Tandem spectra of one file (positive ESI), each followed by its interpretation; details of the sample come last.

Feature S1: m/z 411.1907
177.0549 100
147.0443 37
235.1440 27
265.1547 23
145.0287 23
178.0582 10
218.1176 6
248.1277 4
Likely COc1cc(C=CC(=O)NCCCCNC(=O)C=Cc2ccc(O)cc2)ccc1O (C23H26N2O5, [M+H]+). Estimated probability 0.72. RT 202 s.
Peak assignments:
145.0287 C9H5O2+
147.0443 C9H7O2+ coumaroyl acylium
177.0549 C10H9O3+ feruloyl acylium
218.1176 C13H16NO2+
235.1440 C13H19N2O2+
248.1277 C14H18NO3+
265.1547 C14H21N2O3+
Possible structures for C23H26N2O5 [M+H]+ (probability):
COc1cc(C=CC(=O)NCCCCNC(=O)C=Cc2ccc(O)cc2)ccc1O (72%)
Coumaroyl feruloylputrescine, COc1cc(C=CC(=O)N(CCCCN)C(=O)C=Cc2ccc(O)cc2)ccc1O (4%)
none of these (24%)

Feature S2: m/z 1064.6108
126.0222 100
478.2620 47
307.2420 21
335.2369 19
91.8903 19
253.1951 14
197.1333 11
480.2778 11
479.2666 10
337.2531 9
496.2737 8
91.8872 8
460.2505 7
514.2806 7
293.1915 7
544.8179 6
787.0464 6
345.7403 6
No formula scored well. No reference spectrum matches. RT 204 s.

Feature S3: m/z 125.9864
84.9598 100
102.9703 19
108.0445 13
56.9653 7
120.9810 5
Likely calcium adduct ion: CaC3H4NO2+. Estimated probability 0.65. RT 209 s.

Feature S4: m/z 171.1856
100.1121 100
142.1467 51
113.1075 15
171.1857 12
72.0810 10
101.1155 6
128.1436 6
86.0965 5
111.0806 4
C10H23N2+; most likely C10H22N2 as [M+H]+. No structure assigned. Estimated probability 0.89. RT 210 s.
Peak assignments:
72.0810 C4H10N+ (C6H13N lost)
86.0965 C5H12N+ (C5H11N lost)
100.1121 C6H14N+ (C4H9N lost)
113.1075 C6H13N2+ (C4H10 lost)
128.1436 C8H18N+ (C2H5N lost)
171.1857 precursor
Possible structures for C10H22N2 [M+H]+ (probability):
N,N,N',N'-tetraethylethene-1,2-diamine, CCN(C=CN(CC)CC)CC (17%)
none of these (83%)

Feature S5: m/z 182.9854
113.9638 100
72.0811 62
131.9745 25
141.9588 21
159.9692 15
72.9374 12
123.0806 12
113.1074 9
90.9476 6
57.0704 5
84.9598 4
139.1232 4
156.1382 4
Likely iron adduct ion: FeC5H7N2O2+. Estimated probability 0.82. RT 211 s.

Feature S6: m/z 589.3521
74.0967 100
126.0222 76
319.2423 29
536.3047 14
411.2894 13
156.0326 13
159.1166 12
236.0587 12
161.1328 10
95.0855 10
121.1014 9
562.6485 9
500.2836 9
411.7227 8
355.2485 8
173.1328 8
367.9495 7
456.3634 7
Best ion formula, uncertain: C29H53N2O8S+. Estimated probability 0.53. RT 214 s.
Peak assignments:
74.0967 C4H12N+
95.0855 C7H11+
121.1014 C9H13+
126.0222 C2H8NO3S+
156.0326 C3H10NO4S+
159.1166 C12H15+
161.1328 C12H17+
173.1328 C13H17+
236.0587 C8H14NO5S+
355.2485 C20H35O5+
500.2836 C29H42NO4S+ (H11NO4 lost)
536.3047 C29H46NO6S+ (2 H2O + NH3 lost)

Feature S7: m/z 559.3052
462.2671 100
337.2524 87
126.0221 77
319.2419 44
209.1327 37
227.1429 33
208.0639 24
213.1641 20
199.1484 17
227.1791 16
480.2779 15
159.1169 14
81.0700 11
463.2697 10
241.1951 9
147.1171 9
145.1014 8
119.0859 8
Best ion formula, uncertain: C27H47N2O8S+. Estimated probability 0.53. RT 215 s.
Peak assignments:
81.0700 C6H9+
119.0859 C9H11+
126.0221 C2H8NO3S+
145.1014 C11H13+
147.1171 C11H15+
159.1169 C12H15+
199.1484 C15H19+
208.0639 C7H14NO4S+
213.1641 C16H21+
227.1429 C16H19O+
227.1791 C17H23+
241.1951 C18H25+
462.2671 C26H40NO4S+ (CH7NO4 lost)
480.2779 C26H42NO5S+ (CH5NO3 lost)

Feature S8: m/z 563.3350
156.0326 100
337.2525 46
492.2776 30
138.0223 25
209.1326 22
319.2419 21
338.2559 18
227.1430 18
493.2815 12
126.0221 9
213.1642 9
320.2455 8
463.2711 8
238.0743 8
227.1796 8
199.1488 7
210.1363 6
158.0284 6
Likely CC(CCC(=O)NC(CO)CS(=O)(=O)O)C1CCC2C3C(O)CC4CC(O)CCC4(C)C3CC(O)C12C (C27H47NO8S, [M+NH4]+). Estimated probability 0.70. RT 215 s.
Peak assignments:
126.0221 C2H8NO3S+
138.0223 C3H8NO3S+
156.0326 C3H10NO4S+
199.1488 C15H19+
213.1642 C16H21+
227.1430 C16H19O+
227.1796 C17H23+
238.0743 C8H16NO5S+
463.2711 C23H43O7S+
492.2776 C27H42NO5S+ (H9NO3 lost)
Possible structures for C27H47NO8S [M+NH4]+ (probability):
CC(CCC(=O)NC(CO)CS(=O)(=O)O)C1CCC2C3C(O)CC4CC(O)CCC4(C)C3CC(O)C12C (70%)
none of these (30%)

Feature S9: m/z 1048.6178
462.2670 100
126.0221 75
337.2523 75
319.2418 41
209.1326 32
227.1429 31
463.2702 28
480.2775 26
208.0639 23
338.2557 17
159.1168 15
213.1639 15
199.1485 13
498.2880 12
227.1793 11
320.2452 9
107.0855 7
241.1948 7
Likely Taurocholic acid, CC(CCC(=O)NCCS(=O)(=O)O)C1CCC2C3C(O)CC4CC(O)CCC4(C)C3CC(O)C12C or a close isomer (C26H45NO7S, [2M+NH4]+). Likely class: Steroids and steroid derivatives. This ion alone may not settle the call. Estimated probability 0.75. RT 216 s.
Peak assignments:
107.0855 C8H11+
126.0221 C2H8NO3S+
159.1168 C12H15+
199.1485 C15H19+
208.0639 C7H14NO4S+
213.1639 C16H21+
227.1429 C16H19O+
227.1793 C17H23+
241.1948 C18H25+

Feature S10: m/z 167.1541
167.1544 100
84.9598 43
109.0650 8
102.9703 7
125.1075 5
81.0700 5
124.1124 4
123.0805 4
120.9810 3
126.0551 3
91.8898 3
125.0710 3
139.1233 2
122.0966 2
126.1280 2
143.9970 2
Best ion formula, uncertain: C10H19N2+. This spectrum alone may not be enough to confirm it. RT 216 s.

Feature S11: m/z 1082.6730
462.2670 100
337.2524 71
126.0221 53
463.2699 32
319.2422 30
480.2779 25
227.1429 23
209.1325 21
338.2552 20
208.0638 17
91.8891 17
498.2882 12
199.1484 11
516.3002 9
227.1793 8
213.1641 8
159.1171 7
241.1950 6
Small ions: 159.1171 C12H15+. No formula scored well. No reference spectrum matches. RT 216 s.

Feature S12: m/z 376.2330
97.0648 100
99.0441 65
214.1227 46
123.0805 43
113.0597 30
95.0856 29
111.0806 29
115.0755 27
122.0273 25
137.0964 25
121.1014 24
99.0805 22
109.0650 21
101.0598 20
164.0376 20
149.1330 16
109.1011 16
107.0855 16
Best ion formula, uncertain: C18H34NO7+. Estimated probability 0.55. RT 221 s.
Peak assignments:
95.0856 C7H11+
97.0648 C6H9O+
99.0441 C5H7O2+
99.0805 C6H11O+
101.0598 C5H9O2+
107.0855 C8H11+
109.0650 C7H9O+
109.1011 C8H13+
111.0806 C7H11O+
113.0597 C6H9O2+
115.0755 C6H11O2+
121.1014 C9H13+
123.0805 C8H11O+
137.0964 C9H13O+
149.1330 C11H17+

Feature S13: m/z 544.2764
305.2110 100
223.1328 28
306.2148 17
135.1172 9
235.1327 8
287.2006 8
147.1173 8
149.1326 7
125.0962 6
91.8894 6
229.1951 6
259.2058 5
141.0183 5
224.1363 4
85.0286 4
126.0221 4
Best ion formula, uncertain: C26H42NO11+. Estimated probability 0.69. RT 222 s.
Peak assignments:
85.0286 C4H5O2+
125.0962 C8H13O+
135.1172 C10H15+
141.0183 C6H5O4+
147.1173 C11H15+
149.1326 C11H17+
223.1328 C13H19O3+
229.1951 C17H25+
235.1327 C14H19O3+
259.2058 C18H27O+
287.2006 C19H27O2+
305.2110 C19H29O3+

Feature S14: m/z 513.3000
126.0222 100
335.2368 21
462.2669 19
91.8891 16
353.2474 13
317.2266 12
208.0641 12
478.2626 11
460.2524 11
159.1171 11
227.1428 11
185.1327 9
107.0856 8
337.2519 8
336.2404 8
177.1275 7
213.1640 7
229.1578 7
C26H45N2O6S+; most likely C26H41NO6S as [M+NH4]+. No structure assigned. This scan alone may not settle the call. Estimated probability 0.90. RT 222 s.
Peak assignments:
107.0856 C8H11+
126.0222 C2H8NO3S+
159.1171 C12H15+
177.1275 C12H17O+
185.1327 C14H17+
208.0641 C7H14NO4S+
213.1640 C16H21+
227.1428 C16H19O+
229.1578 C16H21O+
460.2524 C26H38NO4S+ (2 H2O + NH3 lost)
478.2626 C26H40NO5S+ (H2O + NH3 lost)

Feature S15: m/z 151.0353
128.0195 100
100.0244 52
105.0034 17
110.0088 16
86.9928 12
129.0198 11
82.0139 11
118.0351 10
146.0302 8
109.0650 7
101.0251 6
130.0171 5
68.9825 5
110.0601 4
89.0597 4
Likely magnesium adduct ion: MgC5H7N2O2+. Estimated probability 0.79. RT 225 s.

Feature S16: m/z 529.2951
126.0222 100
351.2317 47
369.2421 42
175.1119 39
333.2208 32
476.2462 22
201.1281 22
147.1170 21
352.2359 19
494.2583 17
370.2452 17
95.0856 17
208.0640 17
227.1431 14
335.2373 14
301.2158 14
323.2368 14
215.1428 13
Best ion formula, uncertain: C26H45N2O7S+. Estimated probability 0.53. RT 225 s.
Peak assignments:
95.0856 C7H11+
126.0222 C2H8NO3S+
147.1170 C11H15+
175.1119 C12H15O+
201.1281 C14H17O+
208.0640 C7H14NO4S+
215.1428 C15H19O+
227.1431 C16H19O+
301.2158 C20H29O2+
476.2462 C26H38NO5S+ (2 H2O + NH3 lost)
494.2583 C26H40NO6S+ (H2O + NH3 lost)

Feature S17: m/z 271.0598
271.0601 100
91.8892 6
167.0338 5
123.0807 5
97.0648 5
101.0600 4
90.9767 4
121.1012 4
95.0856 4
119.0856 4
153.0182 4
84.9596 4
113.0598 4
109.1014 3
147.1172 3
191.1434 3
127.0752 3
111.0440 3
Best ion formula, uncertain: C15H11O5+. This scan alone may not settle the call. RT 226 s.

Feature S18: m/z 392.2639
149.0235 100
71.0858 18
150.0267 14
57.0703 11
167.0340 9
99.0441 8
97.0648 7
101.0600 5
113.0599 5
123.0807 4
C19H38NO7+; most likely C19H34O7 as [M+NH4]+. No structure assigned. This scan alone may not settle the call. Estimated probability 0.80. RT 227 s.
Peak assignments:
57.0703 C4H9+
71.0858 C5H11+
97.0648 C6H9O+
99.0441 C5H7O2+
101.0600 C5H9O2+
113.0599 C6H9O2+
123.0807 C8H11O+
149.0235 C8H5O3+
167.0340 C8H7O4+

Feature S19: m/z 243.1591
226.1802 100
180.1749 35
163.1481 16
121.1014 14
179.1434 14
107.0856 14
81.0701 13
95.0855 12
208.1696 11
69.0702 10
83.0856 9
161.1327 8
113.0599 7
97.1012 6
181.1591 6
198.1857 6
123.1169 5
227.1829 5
Composition C13H23O4+; not identified further. This scan alone may not settle the call. Some main peaks are unassigned, so the spectrum may be mixed. RT 227 s.

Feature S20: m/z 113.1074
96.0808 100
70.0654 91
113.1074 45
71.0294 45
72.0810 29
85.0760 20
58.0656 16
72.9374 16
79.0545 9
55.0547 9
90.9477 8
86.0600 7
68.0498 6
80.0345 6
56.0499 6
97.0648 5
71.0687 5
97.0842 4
C6H13N2+; most likely C6H12N2 as [M+H]+. No structure assigned. Estimated probability 0.90. RT 227 s.
Peak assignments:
55.0547 C4H7+ (C2H6N2 lost)
56.0499 C3H6N+ (C3H7N lost)
58.0656 C3H8N+ (C3H5N lost)
68.0498 C4H6N+ (C2H7N lost)
70.0654 C4H8N+ (C2H5N lost)
72.0810 C4H10N+ (C2H3N lost)
85.0760 C4H9N2+ (C2H4 lost)
96.0808 C6H10N+ (NH3 lost)
113.1074 precursor

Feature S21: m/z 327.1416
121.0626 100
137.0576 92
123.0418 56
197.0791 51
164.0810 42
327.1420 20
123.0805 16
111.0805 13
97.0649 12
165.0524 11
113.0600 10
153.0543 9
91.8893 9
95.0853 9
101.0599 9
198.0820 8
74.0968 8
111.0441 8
C14H24NaO7+; most likely C14H24O7 as [M+Na]+. No structure assigned. Estimated probability 0.74. RT 228 s.
Peak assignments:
95.0853 C7H11+
97.0649 C6H9O+
101.0599 C5H9O2+
111.0441 C6H7O2+
111.0805 C7H11O+
113.0600 C6H9O2+
121.0626 C6H10NaO+
123.0418 C5H8NaO2+
123.0805 C8H11O+
137.0576 C6H10NaO2+
153.0543 C8H9O3+
165.0524 C7H10NaO3+
197.0791 C8H14NaO4+
327.1420 precursor

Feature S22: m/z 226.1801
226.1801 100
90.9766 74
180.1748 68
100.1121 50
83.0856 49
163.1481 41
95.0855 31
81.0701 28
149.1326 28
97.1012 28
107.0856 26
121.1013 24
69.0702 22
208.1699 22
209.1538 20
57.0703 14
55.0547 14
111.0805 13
Best ion formula, uncertain: C13H24NO2+. Estimated probability 0.88. RT 229 s.
Peak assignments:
55.0547 C4H7+
57.0703 C4H9+
69.0702 C5H9+
81.0701 C6H9+
83.0856 C6H11+
95.0855 C7H11+
97.1012 C7H13+
100.1121 C6H14N+
107.0856 C8H11+
111.0805 C7H11O+
121.1013 C9H13+
149.1326 C11H17+ (C2H7NO2 lost)
163.1481 C12H19+ (CH5NO2 lost)
180.1748 C12H22N+ (CH2O2 lost)
208.1699 C13H22NO+ (H2O lost)
209.1538 C13H21O2+ (NH3 lost)
226.1801 precursor

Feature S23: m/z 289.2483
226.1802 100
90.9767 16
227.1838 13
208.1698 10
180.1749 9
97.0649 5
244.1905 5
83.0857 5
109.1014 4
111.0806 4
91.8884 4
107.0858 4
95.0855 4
Best ion formula, uncertain: C15H33N2O3+. Estimated probability 0.61. RT 230 s.
Peak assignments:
83.0857 C6H11+
95.0855 C7H11+
97.0649 C6H9O+
107.0858 C8H11+
109.1014 C8H13+
111.0806 C7H11O+
180.1749 C12H22N+
208.1698 C13H22NO+ (C2H11NO2 lost)
226.1802 C13H24NO2+ (C2H9NO lost)
244.1905 C13H26NO3+ (C2H7N lost)

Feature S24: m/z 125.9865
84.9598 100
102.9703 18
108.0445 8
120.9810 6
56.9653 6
Likely calcium adduct ion: CaC3H4NO2+. Estimated probability 0.65. RT 231 s.

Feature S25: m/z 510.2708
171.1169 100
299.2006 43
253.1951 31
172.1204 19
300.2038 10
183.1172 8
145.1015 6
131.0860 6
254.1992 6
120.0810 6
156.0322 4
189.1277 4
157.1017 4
Best ion formula, uncertain: C26H40NO9+. Estimated probability 0.58. RT 232 s.
Peak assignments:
131.0860 C10H11+
145.1015 C11H13+
157.1017 C12H13+
171.1169 C13H15+
183.1172 C14H15+
189.1277 C13H17O+
253.1951 C19H25+
299.2006 C20H27O2+

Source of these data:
Organism or sample type: Mus musculus
Mass spectrometer: Q Exactive
Sample metadata: material: feces; treatment: mono-colonized with Acinetobacter lwoffii
Dataset: Mono-Colonized GF Reporter Mice
